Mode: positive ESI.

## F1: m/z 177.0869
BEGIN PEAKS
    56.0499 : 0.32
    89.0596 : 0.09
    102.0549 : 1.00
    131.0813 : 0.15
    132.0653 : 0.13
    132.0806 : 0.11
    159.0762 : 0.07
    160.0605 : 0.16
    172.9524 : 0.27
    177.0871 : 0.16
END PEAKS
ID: Likely Ethylenediaminediacetic acid, O=C(O)CNCCNCC(=O)O (C6H12N2O4, [M+H]+). Elutes at 58 s.
Annotated peaks: 56.0499 = C3H6N+ (loss of C3H7NO4); 89.0596 = C4H9O2+ (loss of C2H4N2O2); 102.0549 = C4H8NO2+ (piece *CCNCC(=O)O); 131.0813 = C5H11N2O2+ (loss of CH2O2); 132.0653 = C5H10NO3+ (loss of CH3NO); 159.0762 = C6H11N2O3+ (loss of H2O); 160.0605 = C6H10NO4+ (loss of NH3); 177.0871 = C6H13N2O4+ precursor
Possible structures for C6H12N2O4 [M+H]+ (probability): Ethylenediaminediacetic acid, O=C(O)CNCCNCC(=O)O, p=70%; 2-[2-aminoethyl(carboxymethyl)amino]acetic acid, NCCN(CC(=O)O)CC(=O)O, p=11%; other, p=19%

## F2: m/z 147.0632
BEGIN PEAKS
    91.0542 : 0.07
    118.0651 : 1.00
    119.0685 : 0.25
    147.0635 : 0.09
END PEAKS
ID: No formula scored well. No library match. Elutes at 54 s.

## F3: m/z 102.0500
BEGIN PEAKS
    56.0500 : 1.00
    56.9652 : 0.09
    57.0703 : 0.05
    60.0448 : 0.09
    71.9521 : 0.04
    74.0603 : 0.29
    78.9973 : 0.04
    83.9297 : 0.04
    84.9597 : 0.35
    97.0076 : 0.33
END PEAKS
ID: No formula scored well. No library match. Elutes at 56 s.

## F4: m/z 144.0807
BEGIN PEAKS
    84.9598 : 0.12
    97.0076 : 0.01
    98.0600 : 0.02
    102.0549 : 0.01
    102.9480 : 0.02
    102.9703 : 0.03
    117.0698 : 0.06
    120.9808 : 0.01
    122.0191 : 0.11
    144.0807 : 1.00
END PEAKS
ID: Ion formula probably C10H10N+. This spectrum alone may not be enough to confirm it. Elutes at 60 s.

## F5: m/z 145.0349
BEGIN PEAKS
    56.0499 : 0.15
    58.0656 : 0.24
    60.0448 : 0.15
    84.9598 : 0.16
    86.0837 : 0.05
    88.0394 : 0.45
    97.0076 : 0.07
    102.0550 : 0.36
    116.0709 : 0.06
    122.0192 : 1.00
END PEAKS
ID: No formula scored well. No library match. Elutes at 41 s.

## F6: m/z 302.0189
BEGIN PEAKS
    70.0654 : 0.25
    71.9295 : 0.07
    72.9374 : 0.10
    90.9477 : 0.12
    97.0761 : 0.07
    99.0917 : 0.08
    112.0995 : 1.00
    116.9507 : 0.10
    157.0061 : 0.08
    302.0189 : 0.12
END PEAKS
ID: No formula scored well. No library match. Elutes at 64 s.

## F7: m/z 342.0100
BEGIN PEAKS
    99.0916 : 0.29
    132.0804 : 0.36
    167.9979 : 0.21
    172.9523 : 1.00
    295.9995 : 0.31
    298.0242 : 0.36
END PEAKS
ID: No formula scored well. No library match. Elutes at 57 s.

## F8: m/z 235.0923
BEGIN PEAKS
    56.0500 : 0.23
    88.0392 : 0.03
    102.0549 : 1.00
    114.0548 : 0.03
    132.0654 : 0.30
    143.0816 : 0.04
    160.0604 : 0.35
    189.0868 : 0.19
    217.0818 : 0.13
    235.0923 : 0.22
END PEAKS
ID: [M+H]+ of C8H14N2O6; a weak lead is Ethylenediaminetriacetic acid, O=C(O)CNCCN(CC(=O)O)CC(=O)O or something close to it. Elutes at 53 s.
Annotated peaks: 56.0500 = C3H6N+ (loss of C5H9NO6); 102.0549 = C4H8NO2+ (loss of C4H7NO4); 132.0654 = C5H10NO3+ (loss of C3H5NO3); 160.0604 = C6H10NO4+ (loss of C2H5NO2); 189.0868 = C7H13N2O4+ (loss of CH2O2); 217.0818 = C8H13N2O5+ (loss of H2O); 235.0923 = C8H15N2O6+ precursor
Possible structures for C8H14N2O6 [M+H]+ (probability): Ethylenediaminetriacetic acid, O=C(O)CNCCN(CC(=O)O)CC(=O)O, p=50%; other, p=50%

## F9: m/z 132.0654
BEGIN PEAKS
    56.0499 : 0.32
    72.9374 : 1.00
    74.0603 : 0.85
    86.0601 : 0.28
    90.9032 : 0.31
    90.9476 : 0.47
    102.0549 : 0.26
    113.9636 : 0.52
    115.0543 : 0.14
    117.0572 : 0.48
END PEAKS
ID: The ion is C5H10NO3+. This scan alone may not settle the call. Elutes at 58 s.

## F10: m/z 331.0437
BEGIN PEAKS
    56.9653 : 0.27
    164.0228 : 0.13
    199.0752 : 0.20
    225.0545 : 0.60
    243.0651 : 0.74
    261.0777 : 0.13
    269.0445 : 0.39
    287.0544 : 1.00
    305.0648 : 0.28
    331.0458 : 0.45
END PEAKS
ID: Precursor loses CO2 to 287.0544. Ranked ion formulas (unconfirmed): C16H11O8+ (53% of fragment height); C8H15N2O10S+ (58% of fragment height). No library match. Elutes at 51 s.

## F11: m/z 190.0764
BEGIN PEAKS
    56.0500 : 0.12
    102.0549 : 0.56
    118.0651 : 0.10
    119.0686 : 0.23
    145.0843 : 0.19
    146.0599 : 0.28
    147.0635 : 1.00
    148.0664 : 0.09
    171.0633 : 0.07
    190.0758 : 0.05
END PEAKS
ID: Likely siloxane background ion. Elutes at 64 s.

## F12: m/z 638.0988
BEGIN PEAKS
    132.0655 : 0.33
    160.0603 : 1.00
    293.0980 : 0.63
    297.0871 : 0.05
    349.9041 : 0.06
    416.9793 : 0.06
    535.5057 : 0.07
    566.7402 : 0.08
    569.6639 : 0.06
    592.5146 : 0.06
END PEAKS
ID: No formula scored well. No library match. Elutes at 57 s.

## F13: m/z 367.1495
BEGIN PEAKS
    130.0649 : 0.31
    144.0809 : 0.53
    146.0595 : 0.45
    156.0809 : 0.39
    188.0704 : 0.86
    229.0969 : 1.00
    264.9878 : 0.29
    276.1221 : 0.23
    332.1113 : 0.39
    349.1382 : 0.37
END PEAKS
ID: [M+H]+ of C17H22N2O7; best candidate, uncertain: 1-beta-D-Glucopyranosyl-L-tryptophan, NC(Cc1cn(C2OC(CO)C(O)C(O)C2O)c2ccccc12)C(=O)O. Likely class: Nucleoside and nucleotide analogues. Elutes at 46 s.
Annotated peaks: 130.0649 = C9H8N+; 144.0809 = C10H10N+; 146.0595 = C9H8NO+; 156.0809 = C11H10N+; 188.0704 = C11H10NO2+ (loss of C6H13NO5); 229.0969 = C13H13N2O2+ (loss of C4H10O5); 276.1221 = C15H18NO4+ (loss of C2H5NO3)
Possible structures for C17H22N2O7 [M+H]+ (probability): 1-beta-D-Glucopyranosyl-L-tryptophan, NC(Cc1cn(C2OC(CO)C(O)C(O)C2O)c2ccccc12)C(=O)O, p=68%; Tryptophan 2-C-mannoside, NC(Cc1c(C2OC(CO)C(O)C(O)C2O)[nH]c2ccccc12)C(=O)O, p=9%; other, p=23%

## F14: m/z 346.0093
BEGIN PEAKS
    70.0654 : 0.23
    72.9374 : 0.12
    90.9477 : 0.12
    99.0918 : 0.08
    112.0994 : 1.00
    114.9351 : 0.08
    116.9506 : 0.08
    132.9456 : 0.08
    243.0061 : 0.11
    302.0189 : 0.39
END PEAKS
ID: Probably not a sample metabolite as such: iron adduct ion, FeC10H14N2O8+. Elutes at 64 s.

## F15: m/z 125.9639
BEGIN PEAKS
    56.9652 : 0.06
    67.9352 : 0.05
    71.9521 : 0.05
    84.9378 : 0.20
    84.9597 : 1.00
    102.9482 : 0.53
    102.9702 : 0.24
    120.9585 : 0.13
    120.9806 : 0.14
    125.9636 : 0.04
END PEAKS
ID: Likely inorganic or metal-containing ion. Elutes at 52 s.

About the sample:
Organism: Rattus norvegicus
MS platform: Q Exactive
Preparation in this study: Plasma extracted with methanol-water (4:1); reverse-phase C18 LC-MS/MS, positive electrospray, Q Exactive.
This injection: method: C18 reverse phase, positive mode, Q Exactive; strain: Sprague-Dawley; latitude and longitude as deposited: 40.10 N, 102.50 W; extract: methanol-water (4:1); light cycle: normal light-dark; material: blood plasma; treatment: control diet; time: day 60
Data set: ONR Primary - Rat - plasma
